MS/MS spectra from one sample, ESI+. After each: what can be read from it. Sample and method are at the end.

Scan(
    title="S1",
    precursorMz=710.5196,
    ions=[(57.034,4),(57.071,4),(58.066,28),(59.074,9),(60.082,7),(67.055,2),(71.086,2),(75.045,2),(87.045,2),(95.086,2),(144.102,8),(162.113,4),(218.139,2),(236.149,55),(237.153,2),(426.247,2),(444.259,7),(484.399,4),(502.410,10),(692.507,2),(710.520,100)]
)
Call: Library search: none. No formula scored well. Small ions: 162.113 C7H16NO3+, 144.102 C7H14NO2+. Collision energy 27.5.

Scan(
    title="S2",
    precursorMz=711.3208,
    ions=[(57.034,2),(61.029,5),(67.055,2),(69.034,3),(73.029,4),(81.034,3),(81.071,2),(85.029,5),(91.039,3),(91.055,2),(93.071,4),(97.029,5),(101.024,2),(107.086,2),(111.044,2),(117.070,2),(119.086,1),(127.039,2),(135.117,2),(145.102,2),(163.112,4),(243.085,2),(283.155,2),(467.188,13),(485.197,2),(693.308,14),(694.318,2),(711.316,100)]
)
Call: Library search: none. Ranked ion formulas (unconfirmed): C30H51N2O17+, score 0.20. Small ions: 163.112 C11H15O+, 97.029 C5H5O2+, 85.029 C4H5O2+. Collision energy 27.5.

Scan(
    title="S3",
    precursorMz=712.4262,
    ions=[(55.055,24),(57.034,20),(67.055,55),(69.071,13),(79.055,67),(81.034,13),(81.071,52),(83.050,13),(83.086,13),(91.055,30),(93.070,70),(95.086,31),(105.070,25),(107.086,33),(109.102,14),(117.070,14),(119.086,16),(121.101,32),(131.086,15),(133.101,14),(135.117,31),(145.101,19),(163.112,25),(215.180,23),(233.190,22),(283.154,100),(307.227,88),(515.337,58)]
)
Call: Ion C37H62NO12+, likely [M+NH4]+ of C37H58O12; structure open. (p = 0.85). Collision energy 27.5.

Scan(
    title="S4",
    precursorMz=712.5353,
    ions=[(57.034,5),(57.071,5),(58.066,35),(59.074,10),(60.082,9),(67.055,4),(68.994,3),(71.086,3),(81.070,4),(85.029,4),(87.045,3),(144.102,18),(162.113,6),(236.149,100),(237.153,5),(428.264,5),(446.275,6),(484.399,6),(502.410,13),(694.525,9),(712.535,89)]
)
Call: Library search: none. No formula scored well. Small ions: 162.113 C7H16NO3+, 144.102 C7H14NO2+. Collision energy 27.5.

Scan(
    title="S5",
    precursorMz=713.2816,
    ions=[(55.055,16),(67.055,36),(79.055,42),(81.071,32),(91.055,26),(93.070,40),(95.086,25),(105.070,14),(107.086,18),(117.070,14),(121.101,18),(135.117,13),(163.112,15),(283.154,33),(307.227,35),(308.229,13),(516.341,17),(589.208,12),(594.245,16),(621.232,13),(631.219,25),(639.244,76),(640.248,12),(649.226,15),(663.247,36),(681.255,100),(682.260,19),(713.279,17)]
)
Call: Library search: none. Ranked ion formulas (unconfirmed): C37H45O14+, score 0.46. Small ions: 93.070 C7H9+, 81.071 C6H9+, 79.055 C6H7+. Collision energy 27.5.

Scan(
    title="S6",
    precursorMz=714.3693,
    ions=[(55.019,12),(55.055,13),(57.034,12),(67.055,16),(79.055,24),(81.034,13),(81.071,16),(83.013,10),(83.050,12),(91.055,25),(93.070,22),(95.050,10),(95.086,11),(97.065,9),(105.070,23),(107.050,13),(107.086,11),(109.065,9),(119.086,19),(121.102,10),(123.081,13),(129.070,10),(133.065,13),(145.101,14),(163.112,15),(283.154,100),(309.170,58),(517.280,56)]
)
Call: Ion C35H56NO14+, likely [M+NH4]+ of C35H52O14; structure open. (p = 0.77). Collision energy 27.5.

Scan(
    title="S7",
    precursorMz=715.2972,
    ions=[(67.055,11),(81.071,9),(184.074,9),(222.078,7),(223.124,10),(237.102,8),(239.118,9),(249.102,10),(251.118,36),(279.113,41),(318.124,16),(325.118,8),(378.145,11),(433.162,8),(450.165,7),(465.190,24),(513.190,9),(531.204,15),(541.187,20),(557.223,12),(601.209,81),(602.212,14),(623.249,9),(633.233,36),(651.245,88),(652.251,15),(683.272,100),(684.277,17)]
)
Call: Ion C38H43N4O10+, likely [M+H]+ of C38H42N4O10; structure open. Class: Tetrapyrroles and derivatives. (p = 0.84). Collision energy 27.5.
Ranked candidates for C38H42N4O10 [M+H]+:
- COC(=O)CCc1c(C)c2cc3nc(cc4nc(cc5[nH]c(cc1[nH]2)c(CCC(=O)OC)c5C)C(C)(CC(=O)OC)C4=O)C(C)(CC(=O)OC)C3=O 0.20
- COC(=O)CCc1c(CC(=O)OC)c2cc3nc(cc4nc(cc5[nH]c(cc1[nH]2)c(CCC(=O)OC)c5CC(=O)OC)C(C)(C)C4=O)C(C)(C)C3=O 0.12
- COC(=O)CCc1c(CC(=O)OC)c2cc3nc(cc4nc(cc5[nH]c(cc1[nH]2)c(CCC(=O)OC)c5CC(=O)OC)C(C)(C)C4=O)C(=O)C3(C)C 0.08
- COC(=O)CCC1=C(C)c2cc3[nH]c(cc4nc(cc5[nH]c(cc1n2)c(CCC(=O)OC)c5C)C(=O)C4(C)CC(=O)OC)C(=O)C3(C)CC(=O)OC 0.06
- COC(=O)CCC1=C(CC(=O)OC)C2=NC1=CC1=NC(=CC3=C(O)C(C)(C)C(=CC4=NC(=C2)C(CO)=C4C)N3)C(CC(=O)OC)=C1CCC(=O)OC 0.05
- other 0.49

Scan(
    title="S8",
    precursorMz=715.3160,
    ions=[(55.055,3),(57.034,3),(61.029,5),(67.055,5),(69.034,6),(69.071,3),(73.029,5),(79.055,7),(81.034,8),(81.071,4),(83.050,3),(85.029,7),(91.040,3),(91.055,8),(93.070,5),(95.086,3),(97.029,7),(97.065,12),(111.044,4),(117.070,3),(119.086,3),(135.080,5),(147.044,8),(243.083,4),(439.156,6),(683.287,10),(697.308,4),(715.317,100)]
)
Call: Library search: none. No formula scored well. Precursor loses H2O to 697.308. Small ions: 97.065 C6H9O+, 91.055 C7H7+, 81.034 C5H5O+. Collision energy 27.5.

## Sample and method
Organism listed for the study: Lygodium japonicum
MS platform: Q Exactive
Project: Reference metabolome of Lygodium japonicum, several tissues, redundant spectra removed
